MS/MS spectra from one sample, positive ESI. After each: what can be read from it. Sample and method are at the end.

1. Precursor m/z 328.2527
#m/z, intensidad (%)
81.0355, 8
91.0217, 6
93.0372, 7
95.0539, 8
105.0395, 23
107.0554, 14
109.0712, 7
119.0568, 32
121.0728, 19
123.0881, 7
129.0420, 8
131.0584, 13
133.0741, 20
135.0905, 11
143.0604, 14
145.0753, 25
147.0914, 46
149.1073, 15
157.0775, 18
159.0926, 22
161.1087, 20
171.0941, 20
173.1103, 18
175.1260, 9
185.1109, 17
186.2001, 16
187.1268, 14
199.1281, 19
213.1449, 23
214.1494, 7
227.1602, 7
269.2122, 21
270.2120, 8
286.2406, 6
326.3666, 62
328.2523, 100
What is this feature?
Unknown. RT 6.5 min.

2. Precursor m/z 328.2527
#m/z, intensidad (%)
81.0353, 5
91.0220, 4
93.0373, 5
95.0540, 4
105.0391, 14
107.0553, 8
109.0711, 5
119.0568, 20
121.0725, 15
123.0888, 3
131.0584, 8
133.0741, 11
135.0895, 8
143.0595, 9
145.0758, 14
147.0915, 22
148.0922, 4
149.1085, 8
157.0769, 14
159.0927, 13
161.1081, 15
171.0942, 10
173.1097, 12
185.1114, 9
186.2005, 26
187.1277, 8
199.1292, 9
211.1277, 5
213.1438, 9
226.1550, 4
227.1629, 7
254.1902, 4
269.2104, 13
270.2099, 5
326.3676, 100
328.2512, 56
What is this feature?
No annotation. RT 6.6 min.

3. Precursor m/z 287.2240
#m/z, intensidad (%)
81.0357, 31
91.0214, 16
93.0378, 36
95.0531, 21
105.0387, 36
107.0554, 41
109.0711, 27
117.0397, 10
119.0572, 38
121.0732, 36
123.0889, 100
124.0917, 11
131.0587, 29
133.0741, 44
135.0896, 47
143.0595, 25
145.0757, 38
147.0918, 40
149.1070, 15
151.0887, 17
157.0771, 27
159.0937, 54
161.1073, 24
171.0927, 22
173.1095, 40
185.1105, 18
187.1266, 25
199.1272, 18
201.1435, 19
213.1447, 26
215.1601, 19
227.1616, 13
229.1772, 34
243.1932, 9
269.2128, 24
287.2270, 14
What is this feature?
Neutral losses: H2O to 269.2128. Fragments with one fitting formula: 161.1073 C10H13N2+, 149.1070 C9H13N2+, 145.0757 C9H9N2+. RT 6.6 min.

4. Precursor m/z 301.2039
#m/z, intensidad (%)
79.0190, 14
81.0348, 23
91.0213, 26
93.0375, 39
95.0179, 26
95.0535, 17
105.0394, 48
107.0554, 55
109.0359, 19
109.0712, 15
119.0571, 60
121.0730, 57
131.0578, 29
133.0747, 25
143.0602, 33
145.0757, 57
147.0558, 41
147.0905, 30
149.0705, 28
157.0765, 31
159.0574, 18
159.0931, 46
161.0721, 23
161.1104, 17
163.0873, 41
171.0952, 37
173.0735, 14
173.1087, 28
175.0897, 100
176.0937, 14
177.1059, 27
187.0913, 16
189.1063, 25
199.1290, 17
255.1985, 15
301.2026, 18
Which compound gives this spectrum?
Neutral losses: CH2O2 to 255.1985. Fragments with one fitting formula: 145.0757 C9H9N2+, 143.0602 C9H7N2+. RT 6.7 min.

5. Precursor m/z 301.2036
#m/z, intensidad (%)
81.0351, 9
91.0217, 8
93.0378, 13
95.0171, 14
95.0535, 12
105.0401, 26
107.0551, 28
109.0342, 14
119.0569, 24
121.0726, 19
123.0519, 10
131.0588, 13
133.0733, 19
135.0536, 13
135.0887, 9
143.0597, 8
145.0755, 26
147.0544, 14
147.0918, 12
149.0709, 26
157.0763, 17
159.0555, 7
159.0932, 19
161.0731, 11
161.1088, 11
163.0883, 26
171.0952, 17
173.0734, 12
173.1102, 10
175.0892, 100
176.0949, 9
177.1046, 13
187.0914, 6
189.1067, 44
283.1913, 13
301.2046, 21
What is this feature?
Neutral losses: H2O to 283.1913. Fragments with one fitting formula: 145.0755 C9H9N2+. RT 6.8 min.

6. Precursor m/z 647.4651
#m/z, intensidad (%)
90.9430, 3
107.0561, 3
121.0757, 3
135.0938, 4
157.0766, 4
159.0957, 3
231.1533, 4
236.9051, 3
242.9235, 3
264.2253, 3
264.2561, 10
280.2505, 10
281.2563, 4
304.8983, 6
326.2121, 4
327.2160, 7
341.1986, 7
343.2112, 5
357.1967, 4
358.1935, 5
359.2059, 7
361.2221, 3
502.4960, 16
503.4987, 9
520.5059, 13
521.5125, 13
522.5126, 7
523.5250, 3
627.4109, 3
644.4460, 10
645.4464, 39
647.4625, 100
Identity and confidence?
Fragments with one fitting formula: 121.0757 C7H9N2+. RT 7.9 min.

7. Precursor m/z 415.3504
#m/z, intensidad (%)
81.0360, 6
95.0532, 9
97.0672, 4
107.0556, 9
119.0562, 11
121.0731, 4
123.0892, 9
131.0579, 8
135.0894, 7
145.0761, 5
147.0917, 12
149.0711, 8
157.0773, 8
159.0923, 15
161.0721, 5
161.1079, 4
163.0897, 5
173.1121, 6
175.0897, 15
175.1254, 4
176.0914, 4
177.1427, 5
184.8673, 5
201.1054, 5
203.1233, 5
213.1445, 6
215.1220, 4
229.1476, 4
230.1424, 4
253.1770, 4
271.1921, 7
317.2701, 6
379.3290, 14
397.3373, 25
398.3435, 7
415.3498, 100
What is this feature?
Neutral losses: 2 H2O to 379.3290. Fragments with one fitting formula: 161.1079 C10H13N2+, 145.0761 C9H9N2+. RT 8.6 min.

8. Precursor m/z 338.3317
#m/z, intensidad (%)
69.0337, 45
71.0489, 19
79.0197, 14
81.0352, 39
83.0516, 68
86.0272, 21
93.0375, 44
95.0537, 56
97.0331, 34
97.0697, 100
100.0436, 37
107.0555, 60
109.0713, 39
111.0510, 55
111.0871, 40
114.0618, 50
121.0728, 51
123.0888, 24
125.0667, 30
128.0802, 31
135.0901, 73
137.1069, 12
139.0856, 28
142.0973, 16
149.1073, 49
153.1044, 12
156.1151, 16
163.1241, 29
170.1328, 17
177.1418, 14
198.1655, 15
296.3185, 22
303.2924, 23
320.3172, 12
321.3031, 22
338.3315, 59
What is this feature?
Fragments with one fitting formula: 137.1069 C8H13N2+, 71.0489 C4H7O+, 69.0337 C4H5O+. RT 8.7 min.

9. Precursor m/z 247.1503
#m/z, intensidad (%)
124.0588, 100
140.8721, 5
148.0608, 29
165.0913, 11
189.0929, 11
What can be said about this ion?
No annotation. RT 8.9 min.

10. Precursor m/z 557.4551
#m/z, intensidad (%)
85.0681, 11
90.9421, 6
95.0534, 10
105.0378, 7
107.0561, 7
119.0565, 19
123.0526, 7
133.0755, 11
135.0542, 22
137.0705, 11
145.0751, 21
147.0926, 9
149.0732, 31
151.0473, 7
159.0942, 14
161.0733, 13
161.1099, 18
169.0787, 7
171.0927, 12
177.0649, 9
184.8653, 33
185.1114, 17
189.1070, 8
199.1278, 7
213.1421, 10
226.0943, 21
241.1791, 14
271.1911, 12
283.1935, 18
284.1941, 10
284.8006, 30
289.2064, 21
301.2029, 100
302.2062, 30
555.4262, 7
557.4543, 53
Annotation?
Fragments with one fitting formula: 137.0705 C7H9N2O+, 133.0755 C8H9N2+. RT 9.5 min.

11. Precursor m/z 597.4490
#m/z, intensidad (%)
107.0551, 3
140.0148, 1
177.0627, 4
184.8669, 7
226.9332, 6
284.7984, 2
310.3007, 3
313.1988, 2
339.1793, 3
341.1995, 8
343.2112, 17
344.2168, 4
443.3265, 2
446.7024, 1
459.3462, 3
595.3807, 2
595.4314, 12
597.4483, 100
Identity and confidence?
Tentative formulas, best first: C33H61N2O7+ (score 0.09, explains 33%). RT 9.5 min.

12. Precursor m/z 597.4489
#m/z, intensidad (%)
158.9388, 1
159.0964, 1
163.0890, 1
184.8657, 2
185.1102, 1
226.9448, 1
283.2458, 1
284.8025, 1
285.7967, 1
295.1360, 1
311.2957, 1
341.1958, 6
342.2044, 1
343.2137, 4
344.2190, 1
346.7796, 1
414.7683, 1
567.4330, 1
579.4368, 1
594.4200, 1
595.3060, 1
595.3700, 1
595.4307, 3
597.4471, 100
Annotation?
Neutral losses: H2O to 579.4368. Tentative formulas, best first: C33H61N2O7+ (score 0.79, explains 37%). If right, neutral C33H60N2O7, [M+H]+. Under C33H61N2O7+: main product ions: 579.4368 C33H59N2O6+, 341.1958 C18H29O6+, 311.2957 C20H39O2+. RT 9.6 min.

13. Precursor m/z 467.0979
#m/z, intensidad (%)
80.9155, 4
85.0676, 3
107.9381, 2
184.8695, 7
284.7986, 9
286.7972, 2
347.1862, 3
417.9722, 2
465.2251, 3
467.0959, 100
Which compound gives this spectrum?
Reads as inorganic or metal-containing ion. (p = 0.65). RT 9.7 min.

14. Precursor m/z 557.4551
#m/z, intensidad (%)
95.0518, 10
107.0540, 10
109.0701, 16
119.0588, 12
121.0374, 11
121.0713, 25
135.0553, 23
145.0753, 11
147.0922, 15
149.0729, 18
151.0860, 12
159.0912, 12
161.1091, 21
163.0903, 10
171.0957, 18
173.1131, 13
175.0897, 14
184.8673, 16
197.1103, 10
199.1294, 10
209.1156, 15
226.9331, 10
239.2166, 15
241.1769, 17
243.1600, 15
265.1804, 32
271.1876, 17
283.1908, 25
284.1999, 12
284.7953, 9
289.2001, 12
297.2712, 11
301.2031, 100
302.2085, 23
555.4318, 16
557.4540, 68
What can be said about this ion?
Not annotated. RT 9.8 min.

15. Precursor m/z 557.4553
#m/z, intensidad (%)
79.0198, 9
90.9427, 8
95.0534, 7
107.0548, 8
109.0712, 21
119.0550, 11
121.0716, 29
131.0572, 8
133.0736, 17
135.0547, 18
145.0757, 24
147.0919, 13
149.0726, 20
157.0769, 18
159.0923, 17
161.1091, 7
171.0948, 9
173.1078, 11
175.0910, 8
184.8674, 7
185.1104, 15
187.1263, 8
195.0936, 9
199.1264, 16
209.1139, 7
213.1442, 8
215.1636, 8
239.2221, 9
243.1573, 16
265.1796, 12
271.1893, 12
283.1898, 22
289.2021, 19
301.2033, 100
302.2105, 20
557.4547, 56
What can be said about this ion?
Fragments with one fitting formula: 173.1078 C11H13N2+, 145.0757 C9H9N2+. RT 9.8 min.

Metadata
Mass spectrometer: maXis
Preparation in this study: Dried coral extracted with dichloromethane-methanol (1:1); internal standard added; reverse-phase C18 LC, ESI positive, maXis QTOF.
Extract: dichloromethane-methanol (1:1)
Run type: standard
Method: C18 reverse phase, ESI positive, maXis
Title: Sarcophyton coral samples from Palau
Keywords: coral
Repository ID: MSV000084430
